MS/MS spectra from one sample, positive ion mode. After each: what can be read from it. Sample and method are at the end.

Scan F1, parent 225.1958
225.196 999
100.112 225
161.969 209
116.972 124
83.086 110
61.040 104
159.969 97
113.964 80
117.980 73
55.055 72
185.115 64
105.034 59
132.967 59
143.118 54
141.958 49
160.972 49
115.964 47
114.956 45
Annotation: Fragments: 105.034 C7H5O+, 100.112 C6H14N+, 83.086 C6H11+, 55.055 C4H7+. Tentatively Dicyclohexylurea, O=C(NC1CCCCC1)NC1CCCCC1 (C13H24N2O, [M+H]+). Retention time: 7.8 min.

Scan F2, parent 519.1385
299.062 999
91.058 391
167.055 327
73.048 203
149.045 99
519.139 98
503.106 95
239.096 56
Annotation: Likely siloxane background ion. Retention time: 7.6 min.

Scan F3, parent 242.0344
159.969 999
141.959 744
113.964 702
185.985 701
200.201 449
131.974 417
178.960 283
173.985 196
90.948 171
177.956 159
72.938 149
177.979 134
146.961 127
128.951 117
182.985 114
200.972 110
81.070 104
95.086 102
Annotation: Likely inorganic or metal-containing ion. Retention time: 7.7 min.

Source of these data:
Study design: Arabidopsis Col-0 plants were locally inoculated with avirulent or virulent Pseudomonas syringae, or MgCl2 as control, to induce systemic acquired resistance. Metabolomics of local infected leaves and uninfected distal leaves was compared.
Run type: blank
Data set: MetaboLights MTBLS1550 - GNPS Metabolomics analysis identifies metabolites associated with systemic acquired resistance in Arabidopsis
